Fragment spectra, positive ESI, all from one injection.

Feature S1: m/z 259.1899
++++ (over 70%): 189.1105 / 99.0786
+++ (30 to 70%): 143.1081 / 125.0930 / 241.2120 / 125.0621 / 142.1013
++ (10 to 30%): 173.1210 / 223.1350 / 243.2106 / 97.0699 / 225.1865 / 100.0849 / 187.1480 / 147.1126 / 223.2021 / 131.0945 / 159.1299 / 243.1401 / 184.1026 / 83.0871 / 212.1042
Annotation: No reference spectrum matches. Formula: undetermined. By mass alone: 143.1081 C8H15O2+. Retention time: 342 s.

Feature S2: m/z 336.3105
++++ (over 70%): 319.2853 [C18H39O4+ loss of NH3]
++ (10 to 30%): 151.0953 / 320.2866
+ (up to 10%): 133.0843 / 89.0606 / 107.0701 [C4H11O3+] / 177.1284 / 173.1525 / 179.1001 / 223.1406 / 151.1397 / 193.1202 / 336.3094 [C18H42NO4+ precursor] / 167.1064 / 317.2280 / 87.0462 / 135.0797 / 317.2562 / 153.0890 / 205.1539 / 319.2334 / 127.1468
Annotation: Tentative composition C18H42NO4+. This ion alone may not settle the call. (p = 0.62). Retention time: 358 s.

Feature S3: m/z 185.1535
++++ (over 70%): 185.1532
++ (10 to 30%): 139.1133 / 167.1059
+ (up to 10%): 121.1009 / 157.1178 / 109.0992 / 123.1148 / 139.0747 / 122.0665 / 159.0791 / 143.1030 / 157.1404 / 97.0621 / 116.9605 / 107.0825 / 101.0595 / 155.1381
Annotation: Likely formula C11H20O2 ([M+H]+, ion C11H21O2+). Retention time: 345 s.

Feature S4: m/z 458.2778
++++ (over 70%): 363.3106 [C20H43O5+ loss of HNO3S]
+++ (30 to 70%): 319.2845 [C18H39O4+ loss of C2H5NO4S]
++ (10 to 30%): 380.3376 / 195.1227 [C8H19O5+] / 320.2887 / 133.0859 [C6H13O3+] / 364.3123
+ (up to 10%): 151.0960 [C6H15O4+] / 177.1107 / 89.0584
Annotation: Likely formula C20H40O8S ([M+NH4]+, ion C20H44NO8S+). A better scan would help confirm this. (p = 0.81). Retention time: 360 s.
Possible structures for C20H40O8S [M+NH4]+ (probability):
CCCCCCCCCCCCOCCOCCOCCOS(=O)(=O)OC(C)=O (in silico) (0.15)
none of these (0.85)

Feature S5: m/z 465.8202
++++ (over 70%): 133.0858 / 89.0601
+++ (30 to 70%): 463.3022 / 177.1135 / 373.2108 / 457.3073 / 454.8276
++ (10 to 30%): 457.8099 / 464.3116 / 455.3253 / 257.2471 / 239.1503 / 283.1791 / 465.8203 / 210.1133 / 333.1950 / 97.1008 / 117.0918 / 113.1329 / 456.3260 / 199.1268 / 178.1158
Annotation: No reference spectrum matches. Formula: undetermined. By mass alone: 113.1329 C8H17+, 97.1008 C7H13+, 89.0601 C4H9O2+. Retention time: 406 s.

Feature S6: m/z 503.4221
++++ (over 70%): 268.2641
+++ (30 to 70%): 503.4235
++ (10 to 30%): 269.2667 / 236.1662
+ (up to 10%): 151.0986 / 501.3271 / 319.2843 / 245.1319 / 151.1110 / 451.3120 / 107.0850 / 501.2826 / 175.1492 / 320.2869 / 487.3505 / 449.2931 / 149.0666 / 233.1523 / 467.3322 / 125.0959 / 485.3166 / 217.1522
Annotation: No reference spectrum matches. Candidate ion formulas, none certain: C31H55N2O3+ (54% of fragment height). Retention time: 357 s.

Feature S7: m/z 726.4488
++++ (over 70%): 275.2586 [C16H35O3+] / 292.2841 / 355.2145
+++ (30 to 70%): 107.0702 [C4H11O3+]
++ (10 to 30%): 372.2415 / 227.1273 [C12H19O4+] / 293.2888 / 258.2790 [C16H36NO+] / 276.2628 / 187.0273 [C4H11O6S+] / 415.2325 / 399.1817 / 297.2409 [C18H33O3+] / 724.4337 / 397.2240 / 356.2184
+ (up to 10%): 245.1365 [C16H21S+] / 726.4596 / 521.3439 / 709.4555 / 691.4338 / 189.1113 [C9H17O4+]
Annotation: Tentative composition C32H72NO12S2+. This ion alone may not settle the call. (p = 0.72). Retention time: 354 s.

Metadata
Organism listed for the study: Homo sapiens
MS platform: maXis
Study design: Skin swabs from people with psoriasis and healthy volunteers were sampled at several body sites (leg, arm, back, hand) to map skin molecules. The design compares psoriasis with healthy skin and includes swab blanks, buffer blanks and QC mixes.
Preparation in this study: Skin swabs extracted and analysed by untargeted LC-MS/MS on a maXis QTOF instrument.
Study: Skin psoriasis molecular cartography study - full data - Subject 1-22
Tags: Skin, Psoriasis
